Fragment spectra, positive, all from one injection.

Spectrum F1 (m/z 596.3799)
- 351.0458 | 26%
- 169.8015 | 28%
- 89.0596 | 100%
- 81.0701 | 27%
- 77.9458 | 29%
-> Ion formula probably C32H54NO9+. A better scan would help confirm this. It comes off at 22 s. CE 35.
Assigned peaks: 81.0701 C6H9+

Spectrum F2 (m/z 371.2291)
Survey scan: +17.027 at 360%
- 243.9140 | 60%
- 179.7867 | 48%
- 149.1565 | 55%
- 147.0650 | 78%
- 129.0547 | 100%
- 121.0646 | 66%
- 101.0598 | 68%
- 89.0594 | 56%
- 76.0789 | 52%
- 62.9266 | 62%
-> Ion formula probably C17H31N4O5+. The call may need more than this one scan. It comes off at 22 s. CE 35.
Assigned peaks: 147.0650 C6H11O4+ | 129.0547 C6H9O3+ | 121.0646 C8H9O+ | 101.0598 C5H9O2+

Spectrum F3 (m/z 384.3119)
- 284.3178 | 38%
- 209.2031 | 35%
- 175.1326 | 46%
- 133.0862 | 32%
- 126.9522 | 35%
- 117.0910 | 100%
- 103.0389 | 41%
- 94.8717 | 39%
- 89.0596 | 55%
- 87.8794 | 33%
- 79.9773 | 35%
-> Ion formula probably C22H42NO4+. It comes off at 25 s. CE 35.
Assigned peaks: 175.1326 C9H19O3+ | 117.0910 C6H13O2+ | 103.0389 C4H7O3+

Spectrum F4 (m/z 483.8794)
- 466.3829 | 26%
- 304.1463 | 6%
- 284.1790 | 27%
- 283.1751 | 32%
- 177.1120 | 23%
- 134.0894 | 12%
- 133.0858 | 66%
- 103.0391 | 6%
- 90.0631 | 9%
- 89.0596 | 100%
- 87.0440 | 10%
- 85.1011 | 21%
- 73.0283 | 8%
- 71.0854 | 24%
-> Low-mass fragments fit 133.0858 C6H13O3+, 103.0391 C4H7O3+, 89.0596 C4H9O2+, 87.0440 C4H7O2+, 85.1011 C6H13+, 73.0283 C3H5O2+, 71.0854 C5H11+. Commonly read as 133.0858 (polyethylene glycol unit), 89.0596 (polyethylene glycol unit), though other structures fit. The spectrum may be mixed. It comes off at 30 s. CE 35.

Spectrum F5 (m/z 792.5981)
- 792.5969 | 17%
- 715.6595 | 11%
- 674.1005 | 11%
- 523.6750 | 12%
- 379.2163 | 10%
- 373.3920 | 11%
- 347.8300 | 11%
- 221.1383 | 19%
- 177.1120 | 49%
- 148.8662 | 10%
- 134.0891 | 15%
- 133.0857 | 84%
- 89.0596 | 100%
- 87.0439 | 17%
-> Low-mass fragments fit 133.0857 C6H13O3+, 89.0596 C4H9O2+, 87.0439 C4H7O2+. Commonly read as 133.0857 (polyethylene glycol unit), 89.0596 (polyethylene glycol unit), though other structures fit. The spectrum may be mixed. It comes off at 32 s. CE 35.

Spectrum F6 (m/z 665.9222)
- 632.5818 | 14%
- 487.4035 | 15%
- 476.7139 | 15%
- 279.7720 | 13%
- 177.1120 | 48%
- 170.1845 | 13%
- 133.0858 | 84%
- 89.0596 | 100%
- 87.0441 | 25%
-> Low-mass fragments fit 133.0858 C6H13O3+, 89.0596 C4H9O2+, 87.0441 C4H7O2+. Commonly read as 133.0858 (polyethylene glycol unit), 89.0596 (polyethylene glycol unit), though other structures fit. It comes off at 33 s. CE 35.

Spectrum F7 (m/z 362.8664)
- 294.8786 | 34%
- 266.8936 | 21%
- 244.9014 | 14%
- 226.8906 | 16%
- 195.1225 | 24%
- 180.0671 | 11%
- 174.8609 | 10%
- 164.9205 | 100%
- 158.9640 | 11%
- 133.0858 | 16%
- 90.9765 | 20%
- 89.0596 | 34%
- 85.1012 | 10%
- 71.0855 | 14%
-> Reads as inorganic or metal-containing ion. The spectrum may be mixed. It comes off at 33 s. CE 35.

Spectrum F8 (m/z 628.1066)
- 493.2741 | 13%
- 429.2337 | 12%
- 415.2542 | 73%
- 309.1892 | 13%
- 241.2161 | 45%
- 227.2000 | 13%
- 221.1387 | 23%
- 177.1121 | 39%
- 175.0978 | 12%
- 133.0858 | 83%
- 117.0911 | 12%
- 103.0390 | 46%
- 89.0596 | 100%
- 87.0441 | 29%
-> Low-mass fragments fit 133.0858 C6H13O3+, 117.0911 C6H13O2+, 103.0390 C4H7O3+, 89.0596 C4H9O2+, 87.0441 C4H7O2+. Commonly read as 133.0858 (polyethylene glycol unit), 89.0596 (polyethylene glycol unit), though other structures fit. The spectrum may be mixed. It comes off at 34 s. CE 35.

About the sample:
Sample origin: Homo sapiens
Acquired on: Obitrap ID-X Tribrid
Run details: decomposition stage: Fresh; material: tibial bone; method: reversed-phase C18, positive ESI, lipidomics; time: 2-10 days (fresh, pre-placement); clinical group: deceased body donor
Dataset: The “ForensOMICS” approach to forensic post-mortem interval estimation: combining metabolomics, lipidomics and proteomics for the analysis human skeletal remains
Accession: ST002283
